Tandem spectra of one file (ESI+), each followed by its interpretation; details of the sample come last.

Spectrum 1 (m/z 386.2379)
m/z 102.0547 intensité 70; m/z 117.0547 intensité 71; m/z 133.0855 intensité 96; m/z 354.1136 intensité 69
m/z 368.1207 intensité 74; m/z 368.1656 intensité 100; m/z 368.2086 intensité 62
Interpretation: Ion formula C16H36NO9+; adduct and structure open. This scan alone may not settle the call. RT 3.1 min.

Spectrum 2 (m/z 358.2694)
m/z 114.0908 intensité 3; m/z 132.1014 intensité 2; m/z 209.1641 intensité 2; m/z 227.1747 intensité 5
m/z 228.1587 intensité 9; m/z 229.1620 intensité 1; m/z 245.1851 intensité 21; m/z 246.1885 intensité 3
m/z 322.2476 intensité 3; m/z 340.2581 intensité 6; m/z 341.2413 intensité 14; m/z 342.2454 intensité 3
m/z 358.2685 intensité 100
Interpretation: Likely 6-[6-(6-aminohexanoylamino)hexanoylamino]hexanoic acid, NCCCCCC(=O)NCCCCCC(=O)NCCCCCC(=O)O (C18H35N3O4, [M+H]+). Estimated probability 0.78. RT 2.9 min.
Peak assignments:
- 114.0908 = C6H12NO+ (*C(=O)CCCCCN)
- 132.1014 = C6H14NO2+ (*NCCCCCC(=O)O)
- 209.1641 = C12H21N2O+
- 227.1747 = C12H23N2O2+ (*C(=O)CCCCCNC(=O)CCCCCN)
- 228.1587 = C12H22NO3+ (*CCCCCC(=O)NCCCCCC(=O)O)
- 245.1851 = C12H25N2O3+ (*NCCCCCC(=O)NCCCCCC(=O)O)
- 322.2476 = C18H32N3O2+ loss of 2 H2O
- 340.2581 = C18H34N3O3+ loss of H2O
- 341.2413 = C18H33N2O4+ loss of NH3
- 358.2685 = C18H36N3O4+ precursor
Structure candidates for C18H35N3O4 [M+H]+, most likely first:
- 6-[6-(6-aminohexanoylamino)hexanoylamino]hexanoic acid, NCCCCCC(=O)NCCCCCC(=O)NCCCCCC(=O)O: 78%
- none of these: 22%

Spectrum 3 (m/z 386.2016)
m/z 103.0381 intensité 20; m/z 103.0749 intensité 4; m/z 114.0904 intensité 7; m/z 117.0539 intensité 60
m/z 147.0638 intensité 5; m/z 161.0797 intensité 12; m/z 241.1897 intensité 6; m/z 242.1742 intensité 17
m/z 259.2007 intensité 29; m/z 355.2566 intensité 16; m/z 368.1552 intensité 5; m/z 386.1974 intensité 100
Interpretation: Best ion formula, uncertain: C15H32NO10+. This scan alone may not settle the call. Estimated probability 0.74. RT 3.8 min.
Peak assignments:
- 103.0381 = C4H7O3+
- 103.0749 = C5H11O2+
- 117.0539 = C5H9O3+
- 147.0638 = C6H11O4+
- 161.0797 = C7H13O4+
- 242.1742 = C13H24NO3+
- 386.1974 = C15H32NO10+ precursor

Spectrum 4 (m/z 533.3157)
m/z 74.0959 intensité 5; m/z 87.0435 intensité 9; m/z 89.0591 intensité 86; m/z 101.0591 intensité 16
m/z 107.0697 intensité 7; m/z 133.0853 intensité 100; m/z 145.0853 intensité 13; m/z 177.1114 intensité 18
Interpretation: [M+H]+ of C23H48O13; a weak lead is OCCOCCOCCOCC(COCCOCCO)(COCCOCCO)COCCOCCO or something close to it. Estimated probability 0.50. RT 3.6 min.
Peak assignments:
- 87.0435 = C4H7O2+
- 89.0591 = C4H9O2+
- 101.0591 = C5H9O2+
- 107.0697 = C4H11O3+
- 133.0853 = C6H13O3+
- 145.0853 = C7H13O3+
- 177.1114 = C8H17O4+

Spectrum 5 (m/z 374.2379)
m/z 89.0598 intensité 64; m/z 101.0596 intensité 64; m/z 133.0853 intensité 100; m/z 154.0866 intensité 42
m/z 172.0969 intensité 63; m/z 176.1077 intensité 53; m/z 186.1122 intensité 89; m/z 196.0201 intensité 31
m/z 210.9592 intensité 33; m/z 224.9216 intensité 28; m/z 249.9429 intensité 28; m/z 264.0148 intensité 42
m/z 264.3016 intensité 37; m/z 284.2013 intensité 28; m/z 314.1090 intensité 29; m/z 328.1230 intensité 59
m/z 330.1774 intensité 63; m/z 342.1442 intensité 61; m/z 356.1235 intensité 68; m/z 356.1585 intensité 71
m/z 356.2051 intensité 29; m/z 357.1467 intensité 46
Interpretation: Ion formula C15H36NO9+; adduct and structure open. This scan alone may not settle the call. RT 2.7 min.

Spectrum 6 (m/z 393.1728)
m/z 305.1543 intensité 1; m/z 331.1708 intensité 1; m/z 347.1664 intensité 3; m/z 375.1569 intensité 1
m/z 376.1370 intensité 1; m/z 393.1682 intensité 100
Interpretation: Neutral losses: CH2O2 to 347.1664. Candidate ion formulas, none certain: C21H29O5S+ (score 0.62, explains 67%). The first would be C21H28O5S as [M+H]+. Assuming C21H29O5S+: peaks explained: 347.1664 C20H27O3S+, 331.1708 C20H27O2S+, 305.1543 C18H25O2S+. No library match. RT 2.8 min.

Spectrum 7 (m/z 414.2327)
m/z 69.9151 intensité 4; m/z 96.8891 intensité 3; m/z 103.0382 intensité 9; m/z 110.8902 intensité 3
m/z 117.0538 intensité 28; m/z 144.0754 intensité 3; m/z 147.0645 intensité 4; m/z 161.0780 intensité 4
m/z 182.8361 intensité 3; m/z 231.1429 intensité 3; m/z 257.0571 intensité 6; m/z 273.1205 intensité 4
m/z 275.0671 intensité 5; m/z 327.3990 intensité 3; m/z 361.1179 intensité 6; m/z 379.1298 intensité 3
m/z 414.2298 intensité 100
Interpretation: Ion formula C17H36NO10+; adduct and structure open. This scan alone may not settle the call. RT 3.8 min.

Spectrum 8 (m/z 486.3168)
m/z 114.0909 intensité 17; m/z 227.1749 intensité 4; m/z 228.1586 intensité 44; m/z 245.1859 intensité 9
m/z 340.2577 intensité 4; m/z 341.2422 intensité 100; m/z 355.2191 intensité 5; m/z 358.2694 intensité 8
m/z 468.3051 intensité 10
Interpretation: Likely O=C(O)CCCCCNC(=O)CCCCCNC(=O)CCCCCNC(=O)CCCCC(=O)O (C24H43N3O7, [M+H]+). Estimated probability 0.72. RT 4.3 min.
Peak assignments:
- 114.0909 = C6H12NO+
- 227.1749 = C12H23N2O2+
- 228.1586 = C12H22NO3+ (*CCCCCC(=O)NCCCCCC(=O)O)
- 340.2577 = C18H34N3O3+
- 341.2422 = C18H33N2O4+ (*CCCCCC(=O)NCCCCCC(=O)NCCCCCC(=O)O)
- 468.3051 = C24H42N3O6+ loss of H2O
Structure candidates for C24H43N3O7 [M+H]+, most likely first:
- O=C(O)CCCCCNC(=O)CCCCCNC(=O)CCCCCNC(=O)CCCCC(=O)O: 72%
- none of these: 28%

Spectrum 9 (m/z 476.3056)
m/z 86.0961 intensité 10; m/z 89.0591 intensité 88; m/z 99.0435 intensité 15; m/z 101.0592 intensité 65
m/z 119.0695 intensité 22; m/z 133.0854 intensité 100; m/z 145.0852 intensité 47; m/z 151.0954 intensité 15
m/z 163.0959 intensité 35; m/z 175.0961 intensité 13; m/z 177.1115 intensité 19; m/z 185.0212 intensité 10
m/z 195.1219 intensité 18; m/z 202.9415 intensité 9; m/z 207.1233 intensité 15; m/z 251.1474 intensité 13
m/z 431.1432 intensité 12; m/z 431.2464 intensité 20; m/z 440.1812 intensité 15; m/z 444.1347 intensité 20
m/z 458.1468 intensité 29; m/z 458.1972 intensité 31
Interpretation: Likely decaethylene glycol, OCCOCCOCCOCCOCCOCCOCCOCCOCCOCCO (C20H42O11, [M+NH4]+). Likely class: Organooxygen compounds. Estimated probability 0.83. RT 2.8 min.
Peak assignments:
- 89.0591 = C4H9O2+ (*CCOCCO)
- 99.0435 = C5H7O2+
- 101.0592 = C5H9O2+
- 119.0695 = C5H11O3+ (*COCCOCCO)
- 133.0854 = C6H13O3+ (*CCOCCOCCO)
- 145.0852 = C7H13O3+
- 151.0954 = C6H15O4+ (*OCCOCCOCCO)
- 163.0959 = C7H15O4+ (*COCCOCCOCCO)
- 175.0961 = C8H15O4+
- 177.1115 = C8H17O4+ (*CCOCCOCCOCCO)
- 195.1219 = C8H19O5+ (*OCCOCCOCCOCCO)
- 207.1233 = C12H17NO2+•
- 251.1474 = C11H23O6+ (*COCCOCCOCCOCCOCCO)
- 431.2464 = C18H39O11+ loss of C2H7N
Structure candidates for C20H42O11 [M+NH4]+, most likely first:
- decaethylene glycol, OCCOCCOCCOCCOCCOCCOCCOCCOCCOCCO: 83%
- none of these: 17%

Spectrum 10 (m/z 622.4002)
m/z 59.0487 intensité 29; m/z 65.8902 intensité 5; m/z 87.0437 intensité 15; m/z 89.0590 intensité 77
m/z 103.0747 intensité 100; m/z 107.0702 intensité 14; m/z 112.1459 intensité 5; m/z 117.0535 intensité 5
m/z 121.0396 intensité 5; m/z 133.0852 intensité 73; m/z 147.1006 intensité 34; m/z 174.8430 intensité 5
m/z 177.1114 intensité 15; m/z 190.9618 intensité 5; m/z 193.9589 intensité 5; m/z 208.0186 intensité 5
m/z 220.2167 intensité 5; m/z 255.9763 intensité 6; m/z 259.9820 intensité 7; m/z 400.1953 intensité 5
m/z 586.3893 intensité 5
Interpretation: [M+NH4]+ of C27H56O14; best candidate, uncertain: COCCOCCOCCOCCOCCOCCOCCOCCOCCOCCOCCOCCOCCO. Likely class: Organooxygen compounds. Estimated probability 0.63. RT 4.7 min.
Peak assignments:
- 59.0487 = C3H7O+
- 87.0437 = C4H7O2+
- 89.0590 = C4H9O2+
- 103.0747 = C5H11O2+
- 107.0702 = C4H11O3+
- 117.0535 = C5H9O3+
- 133.0852 = C6H13O3+
- 147.1006 = C7H15O3+
- 177.1114 = C8H17O4+
- 255.9763 = CH6NO14+
Structure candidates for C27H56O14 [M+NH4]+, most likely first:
- COCCOCCOCCOCCOCCOCCOCCOCCOCCOCCOCCOCCOCCO: 63%
- none of these: 37%

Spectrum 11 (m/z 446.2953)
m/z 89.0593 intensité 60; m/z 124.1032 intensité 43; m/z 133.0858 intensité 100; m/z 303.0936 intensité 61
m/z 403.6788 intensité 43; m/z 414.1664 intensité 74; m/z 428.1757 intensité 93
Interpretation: Ion formula C19H44NO10+; adduct and structure open. This scan alone may not settle the call. RT 3.1 min.

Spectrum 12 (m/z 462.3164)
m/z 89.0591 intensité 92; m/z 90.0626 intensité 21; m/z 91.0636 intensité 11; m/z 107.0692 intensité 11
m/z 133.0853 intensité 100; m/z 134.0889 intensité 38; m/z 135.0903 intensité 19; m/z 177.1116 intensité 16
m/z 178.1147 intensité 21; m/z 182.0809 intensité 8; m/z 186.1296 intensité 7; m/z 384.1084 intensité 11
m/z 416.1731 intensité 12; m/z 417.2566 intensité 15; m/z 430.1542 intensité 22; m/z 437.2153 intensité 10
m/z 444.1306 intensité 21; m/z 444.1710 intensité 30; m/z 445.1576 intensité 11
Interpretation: Neutral losses: C2H7N to 417.2566. Low-mass fragments fit 133.0853 C6H13O3+, 107.0692 C4H11O3+, 89.0591 C4H9O2+. Formula: undetermined. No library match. RT 3.5 min.

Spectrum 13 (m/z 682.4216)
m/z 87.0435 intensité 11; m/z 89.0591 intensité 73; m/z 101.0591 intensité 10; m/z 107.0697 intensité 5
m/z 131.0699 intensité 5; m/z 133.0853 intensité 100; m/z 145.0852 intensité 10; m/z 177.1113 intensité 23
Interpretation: C29H64NO16+; most likely C29H60O16 as [M+NH4]+. No structure assigned. Estimated probability 0.79. RT 4.0 min.
Peak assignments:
- 87.0435 = C4H7O2+
- 89.0591 = C4H9O2+
- 101.0591 = C5H9O2+
- 107.0697 = C4H11O3+
- 131.0699 = C6H11O3+
- 133.0853 = C6H13O3+
- 145.0852 = C7H13O3+
- 177.1113 = C8H17O4+
Structure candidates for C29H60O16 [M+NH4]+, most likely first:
- OCCOCCOCCOCCOCCOCCOCCOCC(O)COCCOCCOCCOCCOCCOCCO (in silico): 9%
- COC(O)COCCOCCOCCOCCOCCOCCOCCOCCOCCOCCOCCOCCOCCO: 5%
- OCCOCCOCCOCCOCCOCCOCC(O)CC(O)COCCOCCOCCOCCOCCOCCO (in silico): 3%
- none of these: 83%

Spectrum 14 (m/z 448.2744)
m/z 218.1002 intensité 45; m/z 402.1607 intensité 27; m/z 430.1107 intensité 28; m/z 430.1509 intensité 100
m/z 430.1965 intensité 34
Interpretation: Ion formula C18H42NO11+; adduct and structure open. This scan alone may not settle the call. RT 2.8 min.

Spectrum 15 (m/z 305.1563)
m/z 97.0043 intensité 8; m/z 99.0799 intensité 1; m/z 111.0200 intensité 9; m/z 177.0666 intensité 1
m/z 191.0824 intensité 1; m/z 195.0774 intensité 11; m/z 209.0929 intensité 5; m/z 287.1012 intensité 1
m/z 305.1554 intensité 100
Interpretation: Ion formula C12H26NaO7+; adduct and structure open. Likely class: Organooxygen compounds. Another ion of the same compound would help confirm this. Estimated probability 0.98. RT 2.3 min.
Peak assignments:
- 99.0799 = C6H11O+
- 305.1554 = C12H26NaO7+ precursor

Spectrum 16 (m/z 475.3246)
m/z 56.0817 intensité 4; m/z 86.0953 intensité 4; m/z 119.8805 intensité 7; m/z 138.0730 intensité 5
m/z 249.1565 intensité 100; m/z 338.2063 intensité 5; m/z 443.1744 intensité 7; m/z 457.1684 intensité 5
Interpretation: Best ion formula, uncertain: C24H44N4NaO4+. Another ion of the same compound would help confirm this. Estimated probability 0.90. RT 2.2 min.
Peak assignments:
- 86.0953 = C5H12N+
- 249.1565 = C12H22N2NaO2+
- 338.2063 = C17H28N3O4+

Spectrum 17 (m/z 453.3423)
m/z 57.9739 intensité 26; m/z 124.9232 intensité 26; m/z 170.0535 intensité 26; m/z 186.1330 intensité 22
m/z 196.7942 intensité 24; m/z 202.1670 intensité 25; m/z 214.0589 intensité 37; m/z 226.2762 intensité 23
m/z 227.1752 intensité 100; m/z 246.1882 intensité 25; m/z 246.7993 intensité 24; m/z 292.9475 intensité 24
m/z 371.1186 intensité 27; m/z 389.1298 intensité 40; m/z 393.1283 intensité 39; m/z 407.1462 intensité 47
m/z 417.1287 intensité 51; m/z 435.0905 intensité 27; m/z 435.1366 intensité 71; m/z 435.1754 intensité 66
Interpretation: Best ion formula, uncertain: C24H45N4O4+. This scan alone may not settle the call. RT 2.2 min.

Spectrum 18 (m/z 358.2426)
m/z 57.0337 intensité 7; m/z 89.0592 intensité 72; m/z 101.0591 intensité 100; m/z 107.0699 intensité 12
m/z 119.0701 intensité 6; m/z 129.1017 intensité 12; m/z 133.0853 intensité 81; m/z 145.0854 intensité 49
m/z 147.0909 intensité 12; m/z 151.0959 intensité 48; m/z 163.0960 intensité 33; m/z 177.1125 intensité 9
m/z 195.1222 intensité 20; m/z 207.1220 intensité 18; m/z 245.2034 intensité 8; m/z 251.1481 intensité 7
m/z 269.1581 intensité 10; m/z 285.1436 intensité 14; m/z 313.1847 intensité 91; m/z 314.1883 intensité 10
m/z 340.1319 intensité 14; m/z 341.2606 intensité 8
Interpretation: C15H36NO8+; most likely C15H32O8 as [M+NH4]+. No structure assigned. Estimated probability 0.84. RT 2.3 min.
Peak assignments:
- 57.0337 = C3H5O+
- 89.0592 = C4H9O2+
- 101.0591 = C5H9O2+
- 107.0699 = C4H11O3+
- 119.0701 = C5H11O3+
- 133.0853 = C6H13O3+
- 145.0854 = C7H13O3+
- 151.0959 = C6H15O4+
- 163.0960 = C7H15O4+
- 195.1222 = C8H19O5+
- 269.1581 = C11H25O7+ loss of C4H11NO
- 313.1847 = C13H29O8+ loss of C2H7N

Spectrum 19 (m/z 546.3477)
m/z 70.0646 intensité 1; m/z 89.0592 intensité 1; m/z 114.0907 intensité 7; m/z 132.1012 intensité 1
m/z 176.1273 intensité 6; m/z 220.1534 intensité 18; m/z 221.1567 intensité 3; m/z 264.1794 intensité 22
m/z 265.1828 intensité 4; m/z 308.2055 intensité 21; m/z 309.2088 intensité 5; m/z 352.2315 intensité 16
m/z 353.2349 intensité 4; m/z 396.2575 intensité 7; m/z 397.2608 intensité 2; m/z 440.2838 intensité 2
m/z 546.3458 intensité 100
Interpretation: C24H52NO12+; most likely C24H51NO12 as [M+H]+. No structure assigned. Estimated probability 0.73. RT 3.1 min.
Peak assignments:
- 70.0646 = C4H8N+
- 89.0592 = C4H9O2+
- 114.0907 = C6H12NO+
- 132.1012 = C6H14NO2+
- 176.1273 = C8H18NO3+
- 220.1534 = C10H22NO4+
- 264.1794 = C12H26NO5+
- 308.2055 = C14H30NO6+
- 352.2315 = C16H34NO7+
- 396.2575 = C18H38NO8+
- 440.2838 = C20H42NO9+
- 546.3458 = C24H52NO12+ precursor
Structure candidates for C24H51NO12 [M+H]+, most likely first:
- OCCOCCOCCOCCOCCOCCNCCOCCOCCOCCOCCOCCO: 10%
- OCCOCCOCCOCCNCCOCCOCCOCCOCCOCCOCCOCCO: 8%
- OCCOCCOCCOCCOCCNCCOCCOCCOCCOCCOCCOCCO: 5%
- none of these: 77%

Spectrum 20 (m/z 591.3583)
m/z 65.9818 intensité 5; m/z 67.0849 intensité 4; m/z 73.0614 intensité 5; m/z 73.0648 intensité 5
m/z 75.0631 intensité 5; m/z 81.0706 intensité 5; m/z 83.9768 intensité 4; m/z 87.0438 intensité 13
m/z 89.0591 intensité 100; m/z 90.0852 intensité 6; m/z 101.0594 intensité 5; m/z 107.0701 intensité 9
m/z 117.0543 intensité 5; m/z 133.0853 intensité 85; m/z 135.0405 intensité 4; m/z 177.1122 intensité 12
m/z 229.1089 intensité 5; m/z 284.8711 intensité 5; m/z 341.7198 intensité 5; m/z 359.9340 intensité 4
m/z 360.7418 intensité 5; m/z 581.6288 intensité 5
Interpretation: Likely HO-PEG13-OH, OCCOCCOCCOCCOCCOCCOCCOCCOCCOCCOCCOCCOCCO (C26H54O14, [M+H]+). Likely class: Organooxygen compounds. Estimated probability 0.77. RT 4.2 min.
Peak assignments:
- 73.0648 = C4H9O+
- 87.0438 = C4H7O2+
- 89.0591 = C4H9O2+ (*CCOCCO)
- 101.0594 = C5H9O2+
- 107.0701 = C4H11O3+ (*OCCOCCO)
- 117.0543 = C5H9O3+
- 133.0853 = C6H13O3+ (*CCOCCOCCO)
- 177.1122 = C8H17O4+ (*CCOCCOCCOCCO)
Structure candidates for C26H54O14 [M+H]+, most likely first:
- HO-PEG13-OH, OCCOCCOCCOCCOCCOCCOCCOCCOCCOCCOCCOCCOCCO: 77%
- none of these: 23%

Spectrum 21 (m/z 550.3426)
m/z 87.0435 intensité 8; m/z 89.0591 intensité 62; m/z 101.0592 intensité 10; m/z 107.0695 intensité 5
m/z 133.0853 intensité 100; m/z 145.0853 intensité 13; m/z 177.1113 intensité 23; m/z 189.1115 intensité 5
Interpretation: [M+NH4]+ of C23H48O13; a weak lead is OCCOCCOCCOCC(COCCOCCO)(COCCOCCO)COCCOCCO or something close to it. Estimated probability 0.52. RT 3.6 min.
Peak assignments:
- 87.0435 = C4H7O2+
- 89.0591 = C4H9O2+
- 101.0592 = C5H9O2+
- 107.0695 = C4H11O3+
- 133.0853 = C6H13O3+
- 145.0853 = C7H13O3+
- 177.1113 = C8H17O4+
- 189.1115 = C9H17O4+

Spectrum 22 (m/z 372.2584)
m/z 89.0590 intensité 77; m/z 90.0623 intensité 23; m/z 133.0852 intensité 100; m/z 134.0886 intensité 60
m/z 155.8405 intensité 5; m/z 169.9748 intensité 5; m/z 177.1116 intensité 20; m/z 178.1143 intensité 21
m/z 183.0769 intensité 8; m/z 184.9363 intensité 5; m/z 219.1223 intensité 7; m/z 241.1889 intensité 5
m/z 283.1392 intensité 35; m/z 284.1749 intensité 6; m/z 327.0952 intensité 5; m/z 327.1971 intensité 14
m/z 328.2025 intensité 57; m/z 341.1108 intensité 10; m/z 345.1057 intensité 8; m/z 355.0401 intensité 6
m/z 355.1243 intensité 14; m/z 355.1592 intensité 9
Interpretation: [M+NH4]+ of C16H34O8; best candidate, uncertain: CCOCCOCCOCCOCCOCCOCCOCCO. Much of the strong signal is not assigned to this ion. RT 2.9 min.

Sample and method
Source given for the study: environmental samples
Acquired on: LTQ Orbitrap Elite
This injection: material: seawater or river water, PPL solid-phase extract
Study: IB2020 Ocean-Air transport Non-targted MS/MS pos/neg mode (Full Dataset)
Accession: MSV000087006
